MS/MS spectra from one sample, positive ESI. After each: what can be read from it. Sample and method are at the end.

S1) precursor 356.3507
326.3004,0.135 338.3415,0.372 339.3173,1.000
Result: Ion formula C22H46NO2+; adduct and structure open. Some main peaks are unassigned, so the spectrum may be mixed. It comes off at 46.1 min.

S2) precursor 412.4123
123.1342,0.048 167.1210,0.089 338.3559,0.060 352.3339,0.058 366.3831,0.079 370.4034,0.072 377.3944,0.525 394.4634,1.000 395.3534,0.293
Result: Ion formula probably C26H54NO2+. This scan alone may not settle the call. Some main peaks are unassigned, so the spectrum may be mixed. It comes off at 46.1 min.

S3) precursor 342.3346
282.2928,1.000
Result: Ion formula probably C21H44NO2+. It comes off at 46.2 min.

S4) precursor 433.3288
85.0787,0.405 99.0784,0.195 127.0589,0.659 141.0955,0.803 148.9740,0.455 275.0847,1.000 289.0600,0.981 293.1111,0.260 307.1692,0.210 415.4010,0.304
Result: Ion formula probably C27H45O4+. This scan alone may not settle the call. Some main peaks are unassigned, so the spectrum may be mixed. It comes off at 46.4 min.

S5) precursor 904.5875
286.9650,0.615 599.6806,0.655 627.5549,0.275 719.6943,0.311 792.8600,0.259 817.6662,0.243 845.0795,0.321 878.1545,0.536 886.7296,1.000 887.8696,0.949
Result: Ion formula probably C47H87NO13P+. Some main peaks are unassigned, so the spectrum may be mixed. It comes off at 46.5 min.

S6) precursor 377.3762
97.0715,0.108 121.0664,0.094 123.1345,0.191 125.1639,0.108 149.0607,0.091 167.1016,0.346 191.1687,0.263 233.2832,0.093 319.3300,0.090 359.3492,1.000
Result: Ion formula probably C26H49O+. This scan alone may not settle the call. Some main peaks are unassigned, so the spectrum may be mixed. It comes off at 46.5 min.

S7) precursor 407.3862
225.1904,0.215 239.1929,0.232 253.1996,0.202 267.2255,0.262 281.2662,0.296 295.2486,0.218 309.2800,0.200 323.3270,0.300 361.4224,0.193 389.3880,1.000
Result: Ion formula C27H51O2+; adduct and structure open. This scan alone may not settle the call. Some main peaks are unassigned, so the spectrum may be mixed. It comes off at 46.8 min.

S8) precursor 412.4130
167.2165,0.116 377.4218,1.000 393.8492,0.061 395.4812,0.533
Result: Ion formula probably C26H54NO2+. This scan alone may not settle the call. Some main peaks are unassigned, so the spectrum may be mixed. It comes off at 47.1 min.

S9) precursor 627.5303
95.0850,0.242 [C7H11+] 105.0694,0.126 [C8H9+] 109.1008,0.169 [C8H13+] 119.0852,0.155 [C9H11+] 133.1008,0.129 [C10H13+] 203.1791,0.192 [C15H23+] 314.3411,0.371 339.2884,0.124 [C21H39O3+] 341.3041,0.987 [C21H41O3+] 627.5308,1.000 [C41H71O4+ (precursor)]
Result: Ion formula probably C41H71O4+. It comes off at 47.1 min.

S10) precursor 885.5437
625.5284,1.000 [C38H74O4P+]
Result: C47H82O13P+; most likely C47H81O13P as [M+H]+. No structure assigned. Likely class: Glycerophospholipids. This scan alone may not settle the call. Confidence 0.89. It comes off at 47.3 min.

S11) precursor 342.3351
102.0911,0.041 [C5H12NO+] 282.3146,1.000 [C19H40N+ loss of C2H4O2]
Result: Ion formula probably C21H44NO2+. This scan alone may not settle the call. Confidence 0.89. It comes off at 47.3 min.
Structure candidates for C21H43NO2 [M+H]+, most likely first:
3-(octadecylamino)propanoic acid, CCCCCCCCCCCCCCCCCCNCCC(=O)O (0.11)
not listed (0.89)

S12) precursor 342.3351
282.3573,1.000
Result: Ion formula probably C21H44NO2+. This scan alone may not settle the call. Some main peaks are unassigned, so the spectrum may be mixed. It comes off at 47.3 min.

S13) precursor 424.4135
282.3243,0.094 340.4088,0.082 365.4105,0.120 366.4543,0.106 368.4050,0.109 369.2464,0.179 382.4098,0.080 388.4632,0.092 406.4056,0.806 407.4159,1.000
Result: Ion formula probably C27H54NO2+. This scan alone may not settle the call. It comes off at 47.3 min.

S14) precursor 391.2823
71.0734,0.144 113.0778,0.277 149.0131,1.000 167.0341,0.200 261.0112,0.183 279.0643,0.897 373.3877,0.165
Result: Ion formula probably C24H39O4+. Some main peaks are unassigned, so the spectrum may be mixed. It comes off at 47.4 min.

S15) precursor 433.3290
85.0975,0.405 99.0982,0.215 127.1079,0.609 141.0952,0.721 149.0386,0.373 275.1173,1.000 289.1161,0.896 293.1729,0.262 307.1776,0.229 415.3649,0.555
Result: Ion formula probably C27H45O4+. Some main peaks are unassigned, so the spectrum may be mixed. It comes off at 47.4 min.

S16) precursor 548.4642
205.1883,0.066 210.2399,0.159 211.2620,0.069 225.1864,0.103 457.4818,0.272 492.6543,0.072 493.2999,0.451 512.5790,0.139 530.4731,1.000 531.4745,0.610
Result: Ion formula probably C34H62NO4+. This scan alone may not settle the call. Some main peaks are unassigned, so the spectrum may be mixed. It comes off at 47.4 min.

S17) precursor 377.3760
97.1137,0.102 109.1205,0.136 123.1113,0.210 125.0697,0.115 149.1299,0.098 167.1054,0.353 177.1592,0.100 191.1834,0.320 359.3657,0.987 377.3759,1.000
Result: Ion formula probably C26H49O+. It comes off at 47.5 min.

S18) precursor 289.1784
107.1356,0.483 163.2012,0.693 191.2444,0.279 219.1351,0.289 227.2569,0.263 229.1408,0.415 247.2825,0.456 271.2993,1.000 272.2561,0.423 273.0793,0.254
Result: Ion formula probably C18H25O3+. This scan alone may not settle the call. Some main peaks are unassigned, so the spectrum may be mixed. It comes off at 47.6 min.

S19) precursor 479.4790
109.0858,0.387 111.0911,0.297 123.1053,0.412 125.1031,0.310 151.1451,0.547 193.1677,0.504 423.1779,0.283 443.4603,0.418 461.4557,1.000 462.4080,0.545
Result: Ion formula probably C32H63O2+. This scan alone may not settle the call. Some main peaks are unassigned, so the spectrum may be mixed. It comes off at 47.8 min.

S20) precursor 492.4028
95.0849,0.146 [C7H11+] 109.1007,0.292 [C8H13+] 125.0559,0.151 137.1326,0.233 [C10H17+] 149.0227,0.907 [C8H5O3+] 256.2989,1.000 [C17H38N+] 378.2467,0.145 418.3627,0.225 446.4350,0.271 474.4250,0.747
Result: Ion formula probably C30H54NO4+. The call may need more than this one scan. Confidence 0.65. It comes off at 48.0 min.

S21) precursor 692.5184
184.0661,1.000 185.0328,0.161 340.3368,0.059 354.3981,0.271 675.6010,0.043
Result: Ion formula probably C37H75NO8P+. This scan alone may not settle the call. It comes off at 48.4 min.

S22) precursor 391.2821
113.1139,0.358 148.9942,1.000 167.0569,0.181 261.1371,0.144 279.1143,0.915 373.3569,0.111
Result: Ion formula probably C24H39O4+. This scan alone may not settle the call. Some main peaks are unassigned, so the spectrum may be mixed. It comes off at 48.5 min.

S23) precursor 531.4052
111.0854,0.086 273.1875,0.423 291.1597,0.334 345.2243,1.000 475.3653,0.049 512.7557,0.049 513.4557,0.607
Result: Ion formula probably C30H59O5S+. This scan alone may not settle the call. Some main peaks are unassigned, so the spectrum may be mixed. It comes off at 48.5 min.

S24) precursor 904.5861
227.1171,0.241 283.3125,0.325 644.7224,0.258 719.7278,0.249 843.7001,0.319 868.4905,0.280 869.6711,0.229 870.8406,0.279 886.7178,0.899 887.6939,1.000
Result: Ion formula probably C47H87NO13P+. Some main peaks are unassigned, so the spectrum may be mixed. It comes off at 48.6 min.

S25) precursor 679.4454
184.0730,0.181 340.3562,0.086 439.2018,0.271 [C26H32O4P+] 455.1971,0.117 [C26H32O5P+] 493.2488,0.116 [C30H38O4P+ loss of C12H26O] 495.2643,0.287 [C30H40O4P+ loss of C12H24O] 511.2594,1.000 [C30H40O5P+ loss of C12H24] 549.3112,0.084 [C34H46O4P+ loss of C8H18O] 567.3221,0.524 [C34H48O5P+ loss of C8H16] 623.3845,0.108 [C38H56O5P+ loss of C4H8]
Result: Ion formula probably C42H64O5P+. Confidence 0.53. It comes off at 48.7 min.
Structure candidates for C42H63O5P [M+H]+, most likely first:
CC(C)(C)c1ccc(OP(=O)(Oc2ccc(C(C)(C)C)cc2C(C)(C)C)Oc2ccc(C(C)(C)CO)cc2C(C)(C)C)c(C(C)(C)C)c1 (in silico) (0.14)
not listed (0.86)

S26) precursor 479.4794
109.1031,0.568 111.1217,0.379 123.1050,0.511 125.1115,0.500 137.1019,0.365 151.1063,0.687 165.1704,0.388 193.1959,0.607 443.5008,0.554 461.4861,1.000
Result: Ion formula probably C32H63O2+. This scan alone may not settle the call. Some main peaks are unassigned, so the spectrum may be mixed. It comes off at 48.8 min.

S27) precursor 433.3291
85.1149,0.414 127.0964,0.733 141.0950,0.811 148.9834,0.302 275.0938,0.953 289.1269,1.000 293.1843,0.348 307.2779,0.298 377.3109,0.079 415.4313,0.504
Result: Ion formula C27H45O4+; adduct and structure open. This scan alone may not settle the call. Some main peaks are unassigned, so the spectrum may be mixed. It comes off at 49.0 min.

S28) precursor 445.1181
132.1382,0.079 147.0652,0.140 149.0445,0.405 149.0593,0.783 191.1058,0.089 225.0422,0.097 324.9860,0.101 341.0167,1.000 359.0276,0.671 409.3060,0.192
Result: Likely siloxane background ion. Confidence 0.95. It comes off at 49.3 min.

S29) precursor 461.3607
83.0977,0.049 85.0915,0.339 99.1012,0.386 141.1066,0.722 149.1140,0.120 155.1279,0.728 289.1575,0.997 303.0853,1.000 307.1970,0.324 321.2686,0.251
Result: Ion formula probably C29H49O4+. This scan alone may not settle the call. Some main peaks are unassigned, so the spectrum may be mixed. It comes off at 49.5 min.

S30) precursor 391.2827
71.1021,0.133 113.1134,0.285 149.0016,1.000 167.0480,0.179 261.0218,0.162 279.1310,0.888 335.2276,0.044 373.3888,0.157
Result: Ion formula C24H39O4+; adduct and structure open. This scan alone may not settle the call. Some main peaks are unassigned, so the spectrum may be mixed. It comes off at 49.5 min.

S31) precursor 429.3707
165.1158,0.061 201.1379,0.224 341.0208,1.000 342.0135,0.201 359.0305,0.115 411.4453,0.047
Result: Likely siloxane background ion. This scan alone may not settle the call. Confidence 0.93. It comes off at 49.6 min.

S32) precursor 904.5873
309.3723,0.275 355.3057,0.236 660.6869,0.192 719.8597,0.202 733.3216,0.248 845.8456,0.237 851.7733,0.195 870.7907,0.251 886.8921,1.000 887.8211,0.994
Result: Ion formula probably C47H87NO13P+. Some main peaks are unassigned, so the spectrum may be mixed. It comes off at 49.6 min.

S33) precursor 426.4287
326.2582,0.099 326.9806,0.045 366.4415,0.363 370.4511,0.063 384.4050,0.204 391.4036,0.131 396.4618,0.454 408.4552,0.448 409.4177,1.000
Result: Ion formula probably C27H56NO2+. This scan alone may not settle the call. Some main peaks are unassigned, so the spectrum may be mixed. It comes off at 49.6 min.

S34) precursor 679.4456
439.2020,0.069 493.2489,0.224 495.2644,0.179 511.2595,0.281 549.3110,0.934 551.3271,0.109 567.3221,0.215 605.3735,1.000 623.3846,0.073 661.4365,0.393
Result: Precursor loses H2O to 661.4365. Tentative formulas, best first: C42H64O5P+ (score 0.48, explains 100%); C32H63N4O11+ (score 0.15, explains 100%). It comes off at 49.7 min.

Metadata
Species: Homo sapiens
Mass spectrometer: LTQ Orbitrap Velos
Preparation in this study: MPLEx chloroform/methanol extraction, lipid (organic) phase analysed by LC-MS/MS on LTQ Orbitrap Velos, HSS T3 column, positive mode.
Treatment: icMERS-CoV infection
Material: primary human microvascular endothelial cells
Time: 12 h
Method: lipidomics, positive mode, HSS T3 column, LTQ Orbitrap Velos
Extract: MPLEx chloroform phase (lipids)
Dataset: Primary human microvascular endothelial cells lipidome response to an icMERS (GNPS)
